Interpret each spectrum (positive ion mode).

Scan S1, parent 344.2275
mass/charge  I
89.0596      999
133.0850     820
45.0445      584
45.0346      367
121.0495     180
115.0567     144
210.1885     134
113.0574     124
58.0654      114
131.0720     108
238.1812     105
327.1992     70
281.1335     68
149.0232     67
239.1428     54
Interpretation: Fragments with one fitting formula: 89.0596 C4H9O2+, 58.0654 C3H8N+. No confident formula. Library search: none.

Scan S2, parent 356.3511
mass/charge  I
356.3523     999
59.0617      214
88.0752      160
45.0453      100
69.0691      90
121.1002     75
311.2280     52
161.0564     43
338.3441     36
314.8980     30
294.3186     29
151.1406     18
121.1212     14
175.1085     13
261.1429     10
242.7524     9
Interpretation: Fragment formulas: 121.1002 C9H13+, 88.0752 C4H10NO+, 69.0691 C5H9+. Ion formula probably C22H46NO2+.

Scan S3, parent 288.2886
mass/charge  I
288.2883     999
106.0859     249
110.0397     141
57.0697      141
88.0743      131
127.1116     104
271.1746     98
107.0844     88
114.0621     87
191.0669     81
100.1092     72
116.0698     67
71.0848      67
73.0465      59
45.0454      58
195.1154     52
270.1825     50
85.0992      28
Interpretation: Fragments: 106.0859 C4H12NO2+, 57.0697 C4H9+. The ion is C17H38NO2+.

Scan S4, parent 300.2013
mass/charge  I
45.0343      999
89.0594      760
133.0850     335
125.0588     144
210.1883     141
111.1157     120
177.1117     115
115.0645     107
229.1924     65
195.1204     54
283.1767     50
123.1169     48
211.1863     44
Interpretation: Assigned ions: 133.0850 C6H13O3+, 89.0594 C4H9O2+, 45.0343 C2H5O+. Likely Hexaethylene glycol, OCCOCCOCCOCCOCCOCCO (C12H26O7, [M+NH4]+).
Possible structures for C12H26O7 [M+NH4]+ (probability): 0.88 Hexaethylene glycol, OCCOCCOCCOCCOCCOCCO | 0.12 other

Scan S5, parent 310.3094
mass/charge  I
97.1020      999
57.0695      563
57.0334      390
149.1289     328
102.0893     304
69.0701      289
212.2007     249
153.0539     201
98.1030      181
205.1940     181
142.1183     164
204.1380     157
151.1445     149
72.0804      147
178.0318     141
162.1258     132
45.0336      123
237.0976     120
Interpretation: Fragment formulas: 212.2007 C13H26NO+, 97.1020 C7H13+, 72.0804 C4H10N+, 69.0701 C5H9+, 57.0695 C4H9+, 57.0334 C3H5O+. Ion formula probably C20H40NO+.
Possible structures for C20H39NO [M+H]+ (probability): 0.20 CC(=CC=NO)CCCC(C)CCCC(C)CCCC(C)C | 0.05 1-Hexadecanoylpyrrolidine, CCCCCCCCCCCCCCCC(=O)N1CCCC1 | 0.75 other

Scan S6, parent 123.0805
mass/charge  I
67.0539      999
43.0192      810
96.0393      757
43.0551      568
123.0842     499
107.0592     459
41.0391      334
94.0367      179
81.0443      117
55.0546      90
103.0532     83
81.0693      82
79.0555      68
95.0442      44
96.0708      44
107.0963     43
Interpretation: Peaks explained: 67.0539 C5H7+, 43.0551 C3H7+, 41.0391 C3H5+. Ion formula probably C8H11O+.

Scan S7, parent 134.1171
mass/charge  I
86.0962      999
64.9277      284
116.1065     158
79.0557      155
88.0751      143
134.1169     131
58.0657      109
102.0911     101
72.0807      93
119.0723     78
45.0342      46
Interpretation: Losses from the precursor: H2O to 116.1065, CH4O to 102.0911, C2H6O to 88.0751. Fragment formulas: 116.1065 C6H14NO+, 88.0751 C4H10NO+, 86.0962 C5H12N+, 58.0657 C3H8N+. Ion C6H16NO2+, likely [M+H]+ of C6H15NO2; structure open.

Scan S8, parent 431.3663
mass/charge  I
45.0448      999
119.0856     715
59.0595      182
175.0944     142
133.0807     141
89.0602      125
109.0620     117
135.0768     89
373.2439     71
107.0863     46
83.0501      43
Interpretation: Fragments with one fitting formula: 119.0856 C9H11+, 89.0602 C4H9O2+, 59.0595 C2H7N2+. No confident formula. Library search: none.

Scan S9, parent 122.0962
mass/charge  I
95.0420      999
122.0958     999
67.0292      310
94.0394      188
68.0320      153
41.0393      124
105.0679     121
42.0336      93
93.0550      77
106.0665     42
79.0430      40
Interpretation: Assigned ions: 42.0336 C2H4N+, 41.0393 C3H5+. The ion is C8H12N+.

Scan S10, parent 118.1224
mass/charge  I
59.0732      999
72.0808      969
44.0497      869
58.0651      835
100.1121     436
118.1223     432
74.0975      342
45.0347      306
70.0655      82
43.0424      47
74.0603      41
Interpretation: Losses from the precursor: H2O to 100.1121, C2H6O to 72.0808. Peaks explained: 100.1121 C6H14N+, 72.0808 C4H10N+, 58.0651 C3H8N+, 44.0497 C2H6N+. Likely N,N-Diethylethanolamine, CCN(CC)CCO (C6H15NO, [M+H]+). Likely class: Organonitrogen compounds.
Possible structures for C6H15NO [M+H]+ (probability): 0.80 N,N-Diethylethanolamine, CCN(CC)CCO | 0.20 other

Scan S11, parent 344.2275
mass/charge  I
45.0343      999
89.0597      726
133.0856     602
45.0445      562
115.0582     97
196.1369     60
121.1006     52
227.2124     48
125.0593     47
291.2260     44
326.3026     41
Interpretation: Fragments with one fitting formula: 121.1006 C9H13+, 89.0597 C4H9O2+, 45.0343 C2H5O+. No confident formula. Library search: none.

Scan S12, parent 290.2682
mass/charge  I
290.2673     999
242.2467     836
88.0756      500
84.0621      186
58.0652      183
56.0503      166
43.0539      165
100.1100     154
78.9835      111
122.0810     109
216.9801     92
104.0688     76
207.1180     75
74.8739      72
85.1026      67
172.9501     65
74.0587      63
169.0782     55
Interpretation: Assigned ions: 242.2467 C15H32NO+, 88.0756 C4H10NO+, 58.0652 C3H8N+, 56.0503 C3H6N+. Ion C16H36NO3+, likely [M+H]+ of C16H35NO3; structure open.

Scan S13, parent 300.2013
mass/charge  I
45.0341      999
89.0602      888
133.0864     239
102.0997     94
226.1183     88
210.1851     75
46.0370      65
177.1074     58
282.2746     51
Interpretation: Peaks explained: 133.0864 C6H13O3+, 89.0602 C4H9O2+, 45.0341 C2H5O+. Likely Hexaethylene glycol, OCCOCCOCCOCCOCCOCCO (C12H26O7, [M+NH4]+).
Possible structures for C12H26O7 [M+NH4]+ (probability): 0.89 Hexaethylene glycol, OCCOCCOCCOCCOCCOCCO | 0.11 other

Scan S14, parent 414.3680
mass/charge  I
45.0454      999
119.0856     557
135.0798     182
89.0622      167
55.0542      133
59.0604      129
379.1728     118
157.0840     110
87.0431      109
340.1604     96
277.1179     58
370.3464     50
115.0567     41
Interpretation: Fragments with one fitting formula: 119.0856 C9H11+, 59.0604 C2H7N2+, 55.0542 C4H7+. Tentative formulas, best first: C23H48N3O3+ (score 0.49, explains 60%). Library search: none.

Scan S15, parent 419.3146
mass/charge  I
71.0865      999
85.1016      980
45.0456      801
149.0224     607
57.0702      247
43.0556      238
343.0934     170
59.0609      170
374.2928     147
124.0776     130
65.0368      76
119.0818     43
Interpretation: Ion formula probably C26H43O4+. The call may need more than this one scan.
Possible structures for C26H42O4 [M+H]+ (probability): 0.16 Diisononyl phthalate, CC(C)CCCCCCOC(=O)c1ccccc1C(=O)OCCCCCCC(C)C | 0.12 Maxacalcitol, C=C1C(=CC=C2CCCC3(C)C2CCC3C(C)OCCC(C)(C)O)CC(O)CC1O | 0.05 Bis(3,5,5-trimethylhexyl) phthalate, CC(CCOC(=O)c1ccccc1C(=O)OCCC(C)CC(C)(C)C)CC(C)(C)C | 0.04 Dinonyl phthalate, CCCCCCCCCOC(=O)c1ccccc1C(=O)OCCCCCCCCC | 0.63 other

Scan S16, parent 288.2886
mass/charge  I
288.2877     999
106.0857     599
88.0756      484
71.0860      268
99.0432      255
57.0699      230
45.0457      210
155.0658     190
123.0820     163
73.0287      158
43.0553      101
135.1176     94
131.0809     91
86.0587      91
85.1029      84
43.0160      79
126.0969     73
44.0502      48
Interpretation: Peaks explained: 106.0857 C4H12NO2+, 88.0756 C4H10NO+, 71.0860 C5H11+, 57.0699 C4H9+. The ion is C17H38NO2+.
Possible structures for C17H34O2 [M+NH4]+ (probability): 0.30 Methyl hexadecanoate, CCCCCCCCCCCCCCCC(=O)OC | 0.09 FA 17:0, CCCCCCCCCCCCCCCCC(=O)O | 0.61 other

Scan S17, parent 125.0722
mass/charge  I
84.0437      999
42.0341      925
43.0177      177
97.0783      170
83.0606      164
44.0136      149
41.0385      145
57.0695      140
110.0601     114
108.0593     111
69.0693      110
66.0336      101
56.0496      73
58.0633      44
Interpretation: Losses from the precursor: CO to 97.0783, C2H2O to 83.0606. Fragments with one fitting formula: 84.0437 C4H6NO+, 43.0177 C2H3O+, 42.0341 C2H4N+. No confident formula. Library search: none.

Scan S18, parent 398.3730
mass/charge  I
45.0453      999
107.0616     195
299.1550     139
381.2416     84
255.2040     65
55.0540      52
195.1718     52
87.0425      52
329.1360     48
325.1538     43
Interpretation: Fragments with one fitting formula: 55.0540 C4H7+. Tentative formulas, best first: C23H48N3O2+ (score 0.14, explains 45%). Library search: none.

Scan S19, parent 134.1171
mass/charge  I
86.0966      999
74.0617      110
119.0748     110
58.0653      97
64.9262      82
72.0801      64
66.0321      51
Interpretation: Main product ions: 86.0966 C5H12N+, 72.0801 C4H10N+, 58.0653 C3H8N+. Ion C6H16NO2+, likely [M+H]+ of C6H15NO2; structure open.

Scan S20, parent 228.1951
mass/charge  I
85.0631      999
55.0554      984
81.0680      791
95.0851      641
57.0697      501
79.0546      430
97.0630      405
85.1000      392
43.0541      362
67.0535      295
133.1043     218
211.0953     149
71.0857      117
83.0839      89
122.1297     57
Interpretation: Ion formula probably C13H26NO2+. The call may need more than this one scan.

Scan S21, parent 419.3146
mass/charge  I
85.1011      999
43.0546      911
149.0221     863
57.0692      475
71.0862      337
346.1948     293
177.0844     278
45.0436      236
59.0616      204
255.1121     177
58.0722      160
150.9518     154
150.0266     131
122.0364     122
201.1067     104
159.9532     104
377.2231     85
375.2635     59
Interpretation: Ion formula probably C26H43O4+. The call may need more than this one scan.

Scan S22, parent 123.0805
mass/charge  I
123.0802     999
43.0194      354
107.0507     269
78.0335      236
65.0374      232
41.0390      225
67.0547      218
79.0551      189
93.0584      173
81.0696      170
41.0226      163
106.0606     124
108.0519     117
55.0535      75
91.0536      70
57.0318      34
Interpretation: Losses from the precursor: CH4O to 91.0536, C2H2O to 81.0696. Peaks explained: 67.0547 C5H7+, 65.0374 C5H5+, 41.0390 C3H5+. Ion C8H11O+, likely [M+H]+ of C8H10O; structure open.

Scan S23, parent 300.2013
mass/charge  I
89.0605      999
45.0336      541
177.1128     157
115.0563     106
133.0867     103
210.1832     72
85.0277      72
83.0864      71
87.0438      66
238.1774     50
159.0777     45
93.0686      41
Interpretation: Fragments: 133.0867 C6H13O3+, 89.0605 C4H9O2+, 85.0277 C4H5O2+, 45.0336 C2H5O+. Likely Hexaethylene glycol, OCCOCCOCCOCCOCCOCCO (C12H26O7, [M+NH4]+).
Possible structures for C12H26O7 [M+NH4]+ (probability): 0.88 Hexaethylene glycol, OCCOCCOCCOCCOCCOCCO | 0.12 other

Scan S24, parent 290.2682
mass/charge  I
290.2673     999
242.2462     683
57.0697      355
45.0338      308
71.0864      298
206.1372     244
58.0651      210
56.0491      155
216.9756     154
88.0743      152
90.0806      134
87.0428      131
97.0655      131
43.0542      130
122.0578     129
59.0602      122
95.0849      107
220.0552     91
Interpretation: Main product ions: 242.2462 C15H32NO+, 71.0864 C5H11+, 58.0651 C3H8N+, 57.0697 C4H9+, 56.0491 C3H6N+, 45.0338 C2H5O+. Ion formula probably C16H36NO3+.
Possible structures for C16H32O3 [M+NH4]+ (probability): 0.11 hydroxyhexadecanoate, CCCCCCCCCCCCCCC(O)C(=O)O | 0.89 other

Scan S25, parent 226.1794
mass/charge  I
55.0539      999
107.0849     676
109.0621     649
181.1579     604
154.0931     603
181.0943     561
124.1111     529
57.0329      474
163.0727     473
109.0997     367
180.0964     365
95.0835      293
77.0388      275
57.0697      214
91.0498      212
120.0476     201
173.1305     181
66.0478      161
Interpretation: Losses from the precursor: CH3NO to 181.1579. Peaks explained: 181.1579 C12H21O+, 107.0849 C8H11+, 55.0539 C4H7+. Ion formula probably C13H24NO2+.

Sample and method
Source: Homo sapiens
Instrument: 6545 Q-TOF LC/MS
Study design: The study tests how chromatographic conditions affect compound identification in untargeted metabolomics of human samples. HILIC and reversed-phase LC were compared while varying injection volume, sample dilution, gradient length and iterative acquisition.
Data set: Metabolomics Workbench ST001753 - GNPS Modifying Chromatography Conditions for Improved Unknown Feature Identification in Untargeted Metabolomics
Keywords: GNPS
